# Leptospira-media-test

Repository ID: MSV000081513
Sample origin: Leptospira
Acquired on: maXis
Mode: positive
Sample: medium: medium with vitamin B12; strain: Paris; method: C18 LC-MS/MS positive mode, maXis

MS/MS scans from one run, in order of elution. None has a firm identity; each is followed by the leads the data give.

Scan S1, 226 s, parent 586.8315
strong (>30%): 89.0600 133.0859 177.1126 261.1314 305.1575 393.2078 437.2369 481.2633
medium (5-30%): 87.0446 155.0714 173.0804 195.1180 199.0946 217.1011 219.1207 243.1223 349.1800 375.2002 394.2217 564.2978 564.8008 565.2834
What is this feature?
Small ions: 89.0600 C4H9O2+, 87.0446 C4H7O2+.

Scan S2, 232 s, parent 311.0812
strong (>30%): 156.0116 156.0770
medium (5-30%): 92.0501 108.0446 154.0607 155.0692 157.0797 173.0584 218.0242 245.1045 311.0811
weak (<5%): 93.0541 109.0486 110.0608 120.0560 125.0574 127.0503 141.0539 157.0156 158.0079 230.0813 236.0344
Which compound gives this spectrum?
[M+H]+ of C12H14N4O4S, probably Sulfadimethoxine, COc1cc(NS(=O)(=O)c2ccc(N)cc2)nc(OC)n1. Class: Benzene and substituted derivatives.
Chance of each structure for C12H14N4O4S [M+H]+: Sulfadimethoxine, COc1cc(NS(=O)(=O)c2ccc(N)cc2)nc(OC)n1: 79%; sulphamoprine, COc1cc(OC)nc(NS(=O)(=O)c2ccc(N)cc2)n1: 9%; Sulfadoxine, COc1ncnc(NS(=O)(=O)c2ccc(N)cc2)c1OC: 5%; none of these: 7%
Peak formulas, by exact mass: m/z 92.0501 C6H6N+ (piece *c1ccc(N)cc1); m/z 108.0446 C6H6NO+; m/z 141.0539 C7H9O3+; m/z 154.0607 C6H8N3O2+ (piece *Nc1cc(OC)nc(OC)n1); m/z 156.0116 C6H6NO2S+ (piece *S(=O)(=O)c1ccc(N)cc1); m/z 156.0770 C6H10N3O2+ (piece *Nc1cc(OC)nc(OC)n1); m/z 311.0811 C12H15N4O4S+ precursor

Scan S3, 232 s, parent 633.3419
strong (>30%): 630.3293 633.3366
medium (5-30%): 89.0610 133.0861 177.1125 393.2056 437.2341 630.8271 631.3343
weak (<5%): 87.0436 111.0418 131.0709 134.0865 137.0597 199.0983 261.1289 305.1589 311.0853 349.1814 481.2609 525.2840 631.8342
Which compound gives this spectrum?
Small ions: 131.0709 C6H11O3+, 87.0436 C4H7O2+.

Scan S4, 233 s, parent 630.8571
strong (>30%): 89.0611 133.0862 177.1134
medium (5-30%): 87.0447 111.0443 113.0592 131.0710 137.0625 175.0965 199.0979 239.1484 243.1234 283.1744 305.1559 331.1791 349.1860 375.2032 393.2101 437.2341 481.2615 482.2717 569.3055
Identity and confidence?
Small ions: 111.0443 C6H7O2+, 87.0447 C4H7O2+.

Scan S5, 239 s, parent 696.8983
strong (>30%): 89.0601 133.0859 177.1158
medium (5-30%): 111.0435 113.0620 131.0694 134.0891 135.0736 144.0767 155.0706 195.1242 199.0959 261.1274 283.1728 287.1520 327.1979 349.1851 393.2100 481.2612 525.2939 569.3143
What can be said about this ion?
Small ions: 155.0706 C8H11O3+, 144.0767 C5H10N3O2+, 89.0601 C4H9O2+.

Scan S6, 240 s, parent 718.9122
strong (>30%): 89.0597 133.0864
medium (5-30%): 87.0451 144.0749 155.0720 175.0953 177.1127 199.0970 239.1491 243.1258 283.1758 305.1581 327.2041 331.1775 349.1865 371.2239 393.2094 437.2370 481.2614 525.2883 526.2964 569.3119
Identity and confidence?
Small ions: 89.0597 C4H9O2+.

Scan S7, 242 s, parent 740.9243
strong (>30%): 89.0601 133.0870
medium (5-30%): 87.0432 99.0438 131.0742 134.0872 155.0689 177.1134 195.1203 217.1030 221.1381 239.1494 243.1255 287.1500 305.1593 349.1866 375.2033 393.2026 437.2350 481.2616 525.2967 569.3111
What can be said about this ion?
Small ions: 99.0438 C5H7O2+, 89.0601 C4H9O2+.

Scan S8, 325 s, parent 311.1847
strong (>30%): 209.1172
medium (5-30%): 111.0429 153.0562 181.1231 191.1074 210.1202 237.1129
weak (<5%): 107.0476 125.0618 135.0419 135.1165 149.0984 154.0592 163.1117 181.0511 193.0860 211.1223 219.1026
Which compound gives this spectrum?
Best ion formula, uncertain: C17H27O5+. This scan alone may not settle the call.
Peak formulas, by exact mass: m/z 181.1231 C11H17O2+; m/z 191.1074 C12H15O2+; m/z 209.1172 C12H17O3+; m/z 237.1129 C13H17O4+ (loss of C4H10O)

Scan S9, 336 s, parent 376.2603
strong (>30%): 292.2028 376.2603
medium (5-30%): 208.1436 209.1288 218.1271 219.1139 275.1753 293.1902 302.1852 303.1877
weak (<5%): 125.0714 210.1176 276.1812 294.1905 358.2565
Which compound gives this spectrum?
[M+H]+ of C21H33N3O3, probably CC(C)(C)C(=O)Nc1cc(NC(=O)C(C)(C)C)cc(NC(=O)C(C)(C)C)c1. Class: Benzene and substituted derivatives.
Chance of each structure for C21H33N3O3 [M+H]+: CC(C)(C)C(=O)Nc1cc(NC(=O)C(C)(C)C)cc(NC(=O)C(C)(C)C)c1: 70%; none of these: 30%
Peak formulas, by exact mass: m/z 125.0714 C6H9N2O+; m/z 208.1436 C11H18N3O+; m/z 209.1288 C11H17N2O2+; m/z 275.1753 C16H23N2O2+ (piece *c1cc(NC(=O)C(C)(C)C)cc(NC(=O)C(C)(C)C)c1); m/z 302.1852 C17H24N3O2+ (loss of C4H10O); m/z 376.2603 C21H34N3O3+ precursor

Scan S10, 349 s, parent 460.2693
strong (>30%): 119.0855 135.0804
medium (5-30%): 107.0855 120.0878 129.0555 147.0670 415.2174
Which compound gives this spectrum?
Small ions: 135.0804 C9H11O+, 119.0855 C9H11+, 107.0855 C8H11+. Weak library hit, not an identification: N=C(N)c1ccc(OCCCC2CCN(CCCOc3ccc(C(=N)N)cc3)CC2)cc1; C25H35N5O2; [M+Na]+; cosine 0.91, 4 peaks.

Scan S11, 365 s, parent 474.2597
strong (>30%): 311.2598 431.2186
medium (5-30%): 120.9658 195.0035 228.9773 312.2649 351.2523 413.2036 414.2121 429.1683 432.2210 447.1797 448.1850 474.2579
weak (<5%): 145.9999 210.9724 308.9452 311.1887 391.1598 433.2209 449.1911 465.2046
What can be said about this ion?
Tentatively the lipid LPE 16:1 (C21H42NO7P, [M+Na]+).

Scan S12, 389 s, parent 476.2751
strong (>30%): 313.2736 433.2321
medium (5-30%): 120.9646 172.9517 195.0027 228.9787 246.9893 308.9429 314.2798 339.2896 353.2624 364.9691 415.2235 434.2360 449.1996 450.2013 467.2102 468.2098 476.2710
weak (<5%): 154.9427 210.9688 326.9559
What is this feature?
Tentatively the lipid LPE 16:0 (C21H44NO7P, [M+Na]+).
Peak formulas, by exact mass: m/z 195.0027 C3H9NaO6P+; m/z 313.2736 C19H37O3+; m/z 415.2235 C19H37NaO6P+ (loss of C2H7NO); m/z 433.2321 C19H39NaO7P+ (loss of C2H5N); m/z 476.2710 C21H44NNaO7P+ precursor

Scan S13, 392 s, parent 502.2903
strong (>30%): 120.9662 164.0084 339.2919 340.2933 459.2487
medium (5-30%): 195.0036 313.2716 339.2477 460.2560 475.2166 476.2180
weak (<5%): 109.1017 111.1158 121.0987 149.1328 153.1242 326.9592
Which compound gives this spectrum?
Composition C23H46NNaO7P+; not identified further. This ion alone may not settle the call.

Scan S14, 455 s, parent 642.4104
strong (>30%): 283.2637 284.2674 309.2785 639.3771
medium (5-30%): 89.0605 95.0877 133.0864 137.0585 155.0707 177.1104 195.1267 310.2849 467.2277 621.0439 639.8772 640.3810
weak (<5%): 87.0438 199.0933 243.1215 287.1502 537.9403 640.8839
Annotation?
Small ions: 155.0707 C8H11O3+.

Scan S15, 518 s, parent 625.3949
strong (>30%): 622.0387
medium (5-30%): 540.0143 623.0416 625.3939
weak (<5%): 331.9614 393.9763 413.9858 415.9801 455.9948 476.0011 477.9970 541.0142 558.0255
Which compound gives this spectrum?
Best ion formula, uncertain: C34H57O10+. This spectrum alone may not be enough to confirm it. Much of the strong signal is not assigned to this ion.

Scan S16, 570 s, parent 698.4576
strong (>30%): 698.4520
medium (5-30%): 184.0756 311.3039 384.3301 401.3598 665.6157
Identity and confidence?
Reads as siloxane background ion. This scan alone may not settle the call.

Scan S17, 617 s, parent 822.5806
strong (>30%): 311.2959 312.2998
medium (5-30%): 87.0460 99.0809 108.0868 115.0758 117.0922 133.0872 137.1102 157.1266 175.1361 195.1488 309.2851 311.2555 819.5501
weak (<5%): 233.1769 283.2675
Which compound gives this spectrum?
Small ions: 115.0758 C6H11O2+, 99.0809 C6H11O+.

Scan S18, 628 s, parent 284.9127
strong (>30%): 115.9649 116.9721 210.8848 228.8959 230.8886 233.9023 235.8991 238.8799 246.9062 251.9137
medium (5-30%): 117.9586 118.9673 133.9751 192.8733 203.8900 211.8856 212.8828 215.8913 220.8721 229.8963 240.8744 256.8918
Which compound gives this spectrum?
Reads as inorganic or metal-containing ion.

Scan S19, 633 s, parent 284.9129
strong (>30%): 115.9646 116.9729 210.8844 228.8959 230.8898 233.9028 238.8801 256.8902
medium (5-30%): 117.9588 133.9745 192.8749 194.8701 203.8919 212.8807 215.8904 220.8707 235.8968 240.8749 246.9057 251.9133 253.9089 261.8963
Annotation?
Reads as inorganic or metal-containing ion.

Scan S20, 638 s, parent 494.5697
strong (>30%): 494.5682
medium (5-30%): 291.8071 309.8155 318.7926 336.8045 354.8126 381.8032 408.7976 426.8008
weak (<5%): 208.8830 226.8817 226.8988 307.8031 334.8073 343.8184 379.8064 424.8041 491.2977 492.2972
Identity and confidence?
Reads as inorganic or metal-containing ion.

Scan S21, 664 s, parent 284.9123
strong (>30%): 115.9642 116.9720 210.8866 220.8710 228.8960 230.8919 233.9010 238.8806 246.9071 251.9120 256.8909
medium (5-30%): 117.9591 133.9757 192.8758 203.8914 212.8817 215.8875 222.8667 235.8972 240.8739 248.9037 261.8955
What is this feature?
Reads as inorganic or metal-containing ion.

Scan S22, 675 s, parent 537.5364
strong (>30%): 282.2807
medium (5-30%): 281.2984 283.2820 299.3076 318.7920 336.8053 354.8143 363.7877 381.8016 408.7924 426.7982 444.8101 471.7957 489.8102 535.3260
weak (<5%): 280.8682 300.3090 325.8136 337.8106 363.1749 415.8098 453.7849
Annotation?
Composition C34H69N2O2+; not identified further. This scan alone may not settle the call.
